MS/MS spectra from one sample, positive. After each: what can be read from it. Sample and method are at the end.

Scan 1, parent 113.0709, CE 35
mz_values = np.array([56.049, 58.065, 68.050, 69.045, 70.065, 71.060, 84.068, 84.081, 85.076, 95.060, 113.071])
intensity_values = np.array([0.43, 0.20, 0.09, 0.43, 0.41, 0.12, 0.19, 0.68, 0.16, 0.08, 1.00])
Ion formula C5H9N2O+; adduct and structure open. Estimated probability 1.00. The spectrum may be mixed. Eluted at 624 s.
Peaks: m/z 56.049 C3H6N+ loss of C2H3NO; m/z 58.065 C3H8N+ loss of C2HNO; m/z 68.050 C4H6N+ loss of CH3NO; m/z 69.045 C3H5N2+ loss of C2H4O; m/z 70.065 C4H8N+ loss of HNCO; m/z 71.060 C3H7N2+ loss of C2H2O; m/z 85.076 C4H9N2+ loss of CO; m/z 95.060 C5H7N2+ loss of H2O; m/z 113.071 precursor

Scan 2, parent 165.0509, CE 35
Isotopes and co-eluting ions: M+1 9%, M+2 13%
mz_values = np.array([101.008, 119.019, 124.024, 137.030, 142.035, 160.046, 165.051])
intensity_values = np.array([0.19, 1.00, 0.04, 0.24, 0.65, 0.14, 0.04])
Reads as magnesium adduct ion (MgC6H9N2O2+). Estimated probability 0.76. Eluted at 624 s.

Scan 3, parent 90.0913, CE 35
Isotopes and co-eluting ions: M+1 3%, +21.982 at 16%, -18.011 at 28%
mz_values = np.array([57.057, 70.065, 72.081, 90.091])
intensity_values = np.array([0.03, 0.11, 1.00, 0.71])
Tentatively Dimethylethanolamine, CN(C)CCO (C4H11NO, [M+H]+). Class: Organonitrogen compounds. Estimated probability 0.67. Eluted at 624 s.
Ranked candidates for C4H11NO [M+H]+: 67% Dimethylethanolamine, CN(C)CCO; 33% none of these
Peaks: m/z 72.081 C4H10N+ loss of H2O; m/z 90.091 precursor

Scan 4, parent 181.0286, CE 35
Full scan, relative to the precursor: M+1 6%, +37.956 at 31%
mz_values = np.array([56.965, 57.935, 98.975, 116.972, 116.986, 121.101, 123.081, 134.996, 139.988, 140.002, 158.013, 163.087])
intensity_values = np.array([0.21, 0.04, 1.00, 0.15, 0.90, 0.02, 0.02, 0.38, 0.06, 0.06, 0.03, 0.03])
Reads as inorganic or metal-containing ion. Estimated probability 0.80. Eluted at 624 s.

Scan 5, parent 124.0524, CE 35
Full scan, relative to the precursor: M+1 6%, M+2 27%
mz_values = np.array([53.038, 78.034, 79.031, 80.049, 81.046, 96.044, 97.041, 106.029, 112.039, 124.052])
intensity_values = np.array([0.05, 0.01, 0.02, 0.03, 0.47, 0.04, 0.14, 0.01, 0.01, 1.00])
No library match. No formula scored well. Precursor loses HCN to 97.041, HNCO to 81.046. Fragments with one fitting formula: 96.044 C5H6NO+, 80.049 C5H6N+, 53.038 C4H5+. Eluted at 624 s.

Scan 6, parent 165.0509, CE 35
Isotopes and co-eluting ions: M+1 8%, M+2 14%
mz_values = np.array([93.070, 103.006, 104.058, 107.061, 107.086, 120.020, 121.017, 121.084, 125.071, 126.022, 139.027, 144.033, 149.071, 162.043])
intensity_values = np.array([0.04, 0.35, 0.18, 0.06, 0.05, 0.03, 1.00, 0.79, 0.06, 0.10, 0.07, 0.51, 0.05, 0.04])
Reads as magnesium adduct ion (MgC6H9N2O2+). A better scan would help confirm this. Estimated probability 0.74. Eluted at 625 s.

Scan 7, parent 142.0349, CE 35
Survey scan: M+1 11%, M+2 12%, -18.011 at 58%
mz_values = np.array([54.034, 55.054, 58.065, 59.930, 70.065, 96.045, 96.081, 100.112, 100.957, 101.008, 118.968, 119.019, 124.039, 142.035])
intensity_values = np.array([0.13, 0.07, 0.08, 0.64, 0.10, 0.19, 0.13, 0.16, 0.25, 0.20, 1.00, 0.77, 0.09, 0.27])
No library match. No formula scored well. Eluted at 625 s.

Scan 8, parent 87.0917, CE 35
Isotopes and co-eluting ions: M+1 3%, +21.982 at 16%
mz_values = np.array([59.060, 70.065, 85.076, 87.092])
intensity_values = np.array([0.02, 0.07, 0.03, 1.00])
[M+H]+ of C4H10N2, probably Piperazine, C1CNCCN1. Estimated probability 0.80. Eluted at 625 s.
Ranked candidates for C4H10N2 [M+H]+: 80% Piperazine, C1CNCCN1; 20% none of these
Peaks: m/z 59.060 C2H7N2+ loss of C2H4; m/z 70.065 C4H8N+ loss of NH3; m/z 87.092 precursor

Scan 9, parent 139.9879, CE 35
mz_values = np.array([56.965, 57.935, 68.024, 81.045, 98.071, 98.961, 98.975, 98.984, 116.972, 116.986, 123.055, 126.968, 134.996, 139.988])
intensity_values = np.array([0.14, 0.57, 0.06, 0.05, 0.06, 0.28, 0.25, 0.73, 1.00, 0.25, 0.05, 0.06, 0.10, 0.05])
Reads as inorganic or metal-containing ion. Estimated probability 0.80. The spectrum may be mixed. Eluted at 625 s.

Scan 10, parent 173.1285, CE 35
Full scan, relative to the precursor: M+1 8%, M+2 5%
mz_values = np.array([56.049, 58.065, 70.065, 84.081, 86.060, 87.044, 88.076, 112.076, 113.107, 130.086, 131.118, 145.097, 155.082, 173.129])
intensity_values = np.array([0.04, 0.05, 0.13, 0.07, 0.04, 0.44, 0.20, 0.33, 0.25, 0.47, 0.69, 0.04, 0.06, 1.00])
Tentatively 1-[4-(2-hydroxyethyl)piperazin-1-yl]ethanone, CC(=O)N1CCN(CCO)CC1 or a related isomer (C8H16N2O2, [M+H]+). Estimated probability 0.51. Eluted at 625 s.
Ranked candidates for C8H16N2O2 [M+H]+: 40% 1-[4-(2-hydroxyethyl)piperazin-1-yl]ethanone, CC(=O)N1CCN(CCO)CC1; 11% 2-piperazin-1-ylethyl acetate, CC(=O)OCCN1CCNCC1; 49% none of these
Peaks: m/z 56.049 C3H6N+; m/z 58.065 C3H8N+; m/z 70.065 C4H8N+; m/z 84.081 C5H10N+ loss of C3H7NO2; m/z 86.060 C4H8NO+ loss of C4H9NO; m/z 87.044 C4H7O2+ loss of C4H10N2; m/z 88.076 C4H10NO+ loss of C4H7NO; m/z 112.076 C6H10NO+ loss of C2H7NO; m/z 113.107 C6H13N2+ loss of C2H4O2; m/z 130.086 C6H12NO2+ loss of C2H5N; m/z 131.118 C6H15N2O+ loss of C2H2O; m/z 145.097 C6H13N2O2+ loss of C2H4; m/z 173.129 precursor

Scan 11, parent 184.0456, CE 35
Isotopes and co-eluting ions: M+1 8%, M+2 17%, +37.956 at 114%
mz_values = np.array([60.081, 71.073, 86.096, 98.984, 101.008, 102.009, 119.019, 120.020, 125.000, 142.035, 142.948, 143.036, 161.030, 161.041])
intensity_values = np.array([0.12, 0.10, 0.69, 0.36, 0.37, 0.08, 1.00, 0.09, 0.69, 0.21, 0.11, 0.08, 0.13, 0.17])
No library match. No formula scored well. Precursor loses C2H2O to 142.035. Eluted at 626 s.

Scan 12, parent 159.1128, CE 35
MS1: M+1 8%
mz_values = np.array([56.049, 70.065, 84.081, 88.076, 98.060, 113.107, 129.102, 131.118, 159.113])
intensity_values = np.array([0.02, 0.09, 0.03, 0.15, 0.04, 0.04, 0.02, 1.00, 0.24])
[M+H]+ of C7H14N2O2, probably 4-(2-hydroxyethyl)piperazine-1-carbaldehyde, O=CN1CCN(CCO)CC1. Estimated probability 0.74. Eluted at 626 s.
Ranked candidates for C7H14N2O2 [M+H]+: 74% 4-(2-hydroxyethyl)piperazine-1-carbaldehyde, O=CN1CCN(CCO)CC1; 3% 1-(2-hydroxyethyl)-3-methylpiperazin-2-one, CC1NCCN(CCO)C1=O; 23% none of these
Peaks: m/z 70.065 C4H8N+ loss of C3H7NO2; m/z 88.076 C4H10NO+ loss of C3H5NO; m/z 131.118 C6H15N2O+ loss of CO; m/z 159.113 precursor

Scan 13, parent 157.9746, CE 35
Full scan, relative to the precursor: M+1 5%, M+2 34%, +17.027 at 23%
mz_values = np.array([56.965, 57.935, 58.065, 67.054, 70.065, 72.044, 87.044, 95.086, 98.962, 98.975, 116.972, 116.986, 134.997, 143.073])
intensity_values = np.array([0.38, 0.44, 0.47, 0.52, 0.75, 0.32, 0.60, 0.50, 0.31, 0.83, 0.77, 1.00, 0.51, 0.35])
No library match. No formula scored well. Eluted at 626 s.

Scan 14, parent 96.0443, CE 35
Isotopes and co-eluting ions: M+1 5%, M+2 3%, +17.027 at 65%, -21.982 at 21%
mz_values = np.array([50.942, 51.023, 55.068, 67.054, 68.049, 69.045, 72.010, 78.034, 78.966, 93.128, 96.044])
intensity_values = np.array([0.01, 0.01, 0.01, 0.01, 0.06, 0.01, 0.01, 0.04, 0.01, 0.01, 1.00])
Ion C5H6NO+, likely [M+H]+ of C5H5NO; structure open. A better scan would help confirm this. Estimated probability 0.89. Eluted at 627 s.
Ranked candidates for C5H5NO [M+H]+: 25% 4-Pyridinol, O=c1cc[nH]cc1; 8% 3-hydroxypyridine, Oc1cccnc1; 5% 2-Pyridone, O=c1cccc[nH]1; 62% none of these
Peaks: m/z 51.023 C4H3+ loss of CH3NO; m/z 68.049 C4H6N+ loss of CO; m/z 78.034 C5H4N+ loss of H2O; m/z 96.044 precursor

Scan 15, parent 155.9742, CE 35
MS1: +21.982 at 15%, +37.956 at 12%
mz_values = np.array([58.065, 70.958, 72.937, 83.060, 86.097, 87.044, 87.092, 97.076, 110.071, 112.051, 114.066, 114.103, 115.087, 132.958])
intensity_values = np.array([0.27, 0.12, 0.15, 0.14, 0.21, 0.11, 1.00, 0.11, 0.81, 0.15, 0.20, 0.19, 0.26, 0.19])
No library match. No formula scored well. Eluted at 627 s.

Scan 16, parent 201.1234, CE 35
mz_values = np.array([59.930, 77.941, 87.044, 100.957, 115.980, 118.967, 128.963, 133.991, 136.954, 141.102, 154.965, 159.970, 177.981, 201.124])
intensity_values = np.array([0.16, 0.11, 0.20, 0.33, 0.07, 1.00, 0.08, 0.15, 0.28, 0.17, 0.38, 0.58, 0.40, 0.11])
Best ion formula, uncertain: C9H17N2O3+. Much of the strong signal is not assigned to this ion. The spectrum may be mixed. Eluted at 627 s.

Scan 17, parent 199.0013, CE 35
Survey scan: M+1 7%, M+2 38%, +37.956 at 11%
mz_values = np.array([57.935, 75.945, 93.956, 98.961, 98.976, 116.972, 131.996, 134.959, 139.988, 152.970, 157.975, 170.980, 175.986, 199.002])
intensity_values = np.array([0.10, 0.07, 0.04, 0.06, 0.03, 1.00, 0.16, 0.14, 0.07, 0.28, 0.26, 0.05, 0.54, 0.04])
Reads as inorganic or metal-containing ion. Estimated probability 0.80. Eluted at 627 s.

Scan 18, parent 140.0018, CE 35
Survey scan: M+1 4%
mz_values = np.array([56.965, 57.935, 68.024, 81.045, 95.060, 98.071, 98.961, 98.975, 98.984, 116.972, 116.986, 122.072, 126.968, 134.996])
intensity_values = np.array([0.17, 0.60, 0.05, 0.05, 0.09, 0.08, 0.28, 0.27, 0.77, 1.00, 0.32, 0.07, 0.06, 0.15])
Reads as inorganic or metal-containing ion. Estimated probability 0.80. Eluted at 628 s.

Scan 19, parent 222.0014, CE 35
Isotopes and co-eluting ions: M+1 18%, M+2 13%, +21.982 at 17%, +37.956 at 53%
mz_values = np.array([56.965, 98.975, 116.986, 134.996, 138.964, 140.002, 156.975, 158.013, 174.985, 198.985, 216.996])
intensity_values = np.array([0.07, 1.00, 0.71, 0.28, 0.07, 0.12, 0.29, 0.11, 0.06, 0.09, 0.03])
Reads as inorganic or metal-containing ion. Estimated probability 0.80. Eluted at 628 s.

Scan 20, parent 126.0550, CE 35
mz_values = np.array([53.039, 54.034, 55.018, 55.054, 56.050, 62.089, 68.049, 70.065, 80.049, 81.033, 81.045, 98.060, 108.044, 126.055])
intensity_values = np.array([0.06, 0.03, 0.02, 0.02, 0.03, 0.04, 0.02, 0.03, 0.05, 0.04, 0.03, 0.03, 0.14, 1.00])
Ion C6H8NO2+, likely [M+H]+ of C6H7NO2; structure open. Estimated probability 0.77. The spectrum may be mixed. Eluted at 628 s.
Ranked candidates for C6H7NO2 [M+H]+: 4% 3-hydroxy-6-methyl-1H-pyridin-2-one, Cc1ccc(O)c(=O)[nH]1; 4% Cc1[nH]ccc(=O)c1O; 3% Cc1occc(=O)c1N (in silico); 3% 4,5-dihydro-1H-azepine-2,3-dione, O=C1CCC=CNC1=O; 3% 3-iminocyclohexane-1,2-dione, N=C1CCCC(=O)C1=O; 83% none of these
Peaks: m/z 53.039 C4H5+ loss of C2H3NO2; m/z 54.034 C3H4N+ loss of C3H4O2; m/z 55.018 C3H3O+ loss of C3H5NO; m/z 55.054 C4H7+ loss of C2HNO2; m/z 56.050 C3H6N+ loss of C3H2O2; m/z 68.049 C4H6N+ loss of C2H2O2; m/z 70.065 C4H8N+ loss of C2O2; m/z 80.049 C5H6N+ loss of CH2O2; m/z 81.033 C5H5O+ loss of CH3NO; m/z 98.060 C5H8NO+ loss of CO; m/z 108.044 C6H6NO+ loss of H2O; m/z 126.055 precursor

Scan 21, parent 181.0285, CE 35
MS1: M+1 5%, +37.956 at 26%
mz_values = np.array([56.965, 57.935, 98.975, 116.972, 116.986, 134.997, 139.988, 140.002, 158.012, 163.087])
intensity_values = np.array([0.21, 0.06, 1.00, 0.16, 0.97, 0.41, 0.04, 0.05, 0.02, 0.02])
Reads as inorganic or metal-containing ion. Estimated probability 0.80. Eluted at 629 s.

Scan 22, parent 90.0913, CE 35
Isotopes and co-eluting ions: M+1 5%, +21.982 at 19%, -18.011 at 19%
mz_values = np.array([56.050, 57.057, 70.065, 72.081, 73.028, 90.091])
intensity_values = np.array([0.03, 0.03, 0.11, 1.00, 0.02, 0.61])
Tentatively Dimethylethanolamine, CN(C)CCO (C4H11NO, [M+H]+). Class: Organonitrogen compounds. Estimated probability 0.67. Eluted at 629 s.
Ranked candidates for C4H11NO [M+H]+: 67% Dimethylethanolamine, CN(C)CCO; 33% none of these
Peaks: m/z 72.081 C4H10N+ loss of H2O; m/z 90.091 precursor

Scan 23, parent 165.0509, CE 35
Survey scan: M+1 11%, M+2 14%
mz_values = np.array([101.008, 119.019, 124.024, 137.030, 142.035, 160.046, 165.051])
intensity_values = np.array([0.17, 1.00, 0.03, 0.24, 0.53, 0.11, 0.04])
Reads as magnesium adduct ion (MgC6H9N2O2+). Estimated probability 0.76. Eluted at 629 s.

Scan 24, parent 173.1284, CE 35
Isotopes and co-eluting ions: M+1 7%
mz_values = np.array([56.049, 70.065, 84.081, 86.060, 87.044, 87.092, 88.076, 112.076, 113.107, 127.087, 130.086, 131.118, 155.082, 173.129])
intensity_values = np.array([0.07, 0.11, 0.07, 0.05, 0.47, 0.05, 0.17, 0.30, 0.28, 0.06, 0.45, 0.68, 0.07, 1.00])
Tentatively 1-[4-(2-hydroxyethyl)piperazin-1-yl]ethanone, CC(=O)N1CCN(CCO)CC1 or a related isomer (C8H16N2O2, [M+H]+). Estimated probability 0.51. Eluted at 630 s.
Ranked candidates for C8H16N2O2 [M+H]+: 40% 1-[4-(2-hydroxyethyl)piperazin-1-yl]ethanone, CC(=O)N1CCN(CCO)CC1; 11% 2-piperazin-1-ylethyl acetate, CC(=O)OCCN1CCNCC1; 49% none of these
Peaks: m/z 56.049 C3H6N+; m/z 70.065 C4H8N+; m/z 84.081 C5H10N+ loss of C3H7NO2; m/z 86.060 C4H8NO+ loss of C4H9NO; m/z 87.044 C4H7O2+ loss of C4H10N2; m/z 87.092 C4H11N2+ loss of C4H6O2; m/z 88.076 C4H10NO+ loss of C4H7NO; m/z 112.076 C6H10NO+ loss of C2H7NO; m/z 113.107 C6H13N2+ loss of C2H4O2; m/z 127.087 C6H11N2O+ loss of C2H6O; m/z 130.086 C6H12NO2+ loss of C2H5N; m/z 131.118 C6H15N2O+ loss of C2H2O; m/z 173.129 precursor

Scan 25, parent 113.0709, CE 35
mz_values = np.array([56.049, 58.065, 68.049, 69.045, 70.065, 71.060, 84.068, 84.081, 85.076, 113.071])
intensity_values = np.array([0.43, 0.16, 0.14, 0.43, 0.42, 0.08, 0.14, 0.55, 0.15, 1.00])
Ion formula C5H9N2O+; adduct and structure open. Estimated probability 1.00. The spectrum may be mixed. Eluted at 630 s.
Peaks: m/z 56.049 C3H6N+ loss of C2H3NO; m/z 58.065 C3H8N+ loss of C2HNO; m/z 68.049 C4H6N+ loss of CH3NO; m/z 69.045 C3H5N2+ loss of C2H4O; m/z 70.065 C4H8N+ loss of HNCO; m/z 71.060 C3H7N2+ loss of C2H2O; m/z 85.076 C4H9N2+ loss of CO; m/z 113.071 precursor

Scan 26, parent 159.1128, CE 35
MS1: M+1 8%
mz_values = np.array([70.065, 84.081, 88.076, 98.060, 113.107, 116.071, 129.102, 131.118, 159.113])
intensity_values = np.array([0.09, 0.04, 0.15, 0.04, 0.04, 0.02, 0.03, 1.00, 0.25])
[M+H]+ of C7H14N2O2, probably 4-(2-hydroxyethyl)piperazine-1-carbaldehyde, O=CN1CCN(CCO)CC1. Estimated probability 0.74. Eluted at 630 s.
Ranked candidates for C7H14N2O2 [M+H]+: 74% 4-(2-hydroxyethyl)piperazine-1-carbaldehyde, O=CN1CCN(CCO)CC1; 3% 1-(2-hydroxyethyl)-3-methylpiperazin-2-one, CC1NCCN(CCO)C1=O; 23% none of these
Peaks: m/z 70.065 C4H8N+ loss of C3H7NO2; m/z 88.076 C4H10NO+ loss of C3H5NO; m/z 98.060 C5H8NO+ loss of C2H7NO; m/z 131.118 C6H15N2O+ loss of CO; m/z 159.113 precursor

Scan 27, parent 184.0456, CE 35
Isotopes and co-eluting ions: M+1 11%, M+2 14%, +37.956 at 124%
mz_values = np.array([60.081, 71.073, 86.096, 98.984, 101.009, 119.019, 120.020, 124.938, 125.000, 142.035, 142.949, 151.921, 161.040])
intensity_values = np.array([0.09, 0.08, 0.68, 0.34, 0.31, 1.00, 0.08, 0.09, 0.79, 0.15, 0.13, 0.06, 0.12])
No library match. No formula scored well. Precursor loses C2H2O to 142.035. Eluted at 630 s.

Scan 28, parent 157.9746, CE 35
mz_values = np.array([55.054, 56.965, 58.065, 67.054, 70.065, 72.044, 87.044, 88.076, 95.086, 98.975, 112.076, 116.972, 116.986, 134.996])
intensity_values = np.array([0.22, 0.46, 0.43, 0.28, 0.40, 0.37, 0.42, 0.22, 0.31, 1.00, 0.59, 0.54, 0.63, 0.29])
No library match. No formula scored well. The spectrum may be mixed. Eluted at 631 s.

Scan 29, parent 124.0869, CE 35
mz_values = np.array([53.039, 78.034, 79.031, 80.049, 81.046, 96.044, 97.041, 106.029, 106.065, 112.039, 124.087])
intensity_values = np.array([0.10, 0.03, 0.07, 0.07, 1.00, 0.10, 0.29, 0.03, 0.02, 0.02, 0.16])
Ion C6H10N3+, likely [M+H]+ of C6H9N3; structure open. The spectrum may be mixed. Eluted at 631 s.

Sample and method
Organism or sample type: Homo sapiens
Acquired on: Thermo Orbitrap Fusion Lumos Tribrid
Sample: material: pre-infusion CD19 CAR-T cells; method: HILIC positive mode; clinical group: leukemia; outcome: Long term responders; sample source: CAR-T cells
Title: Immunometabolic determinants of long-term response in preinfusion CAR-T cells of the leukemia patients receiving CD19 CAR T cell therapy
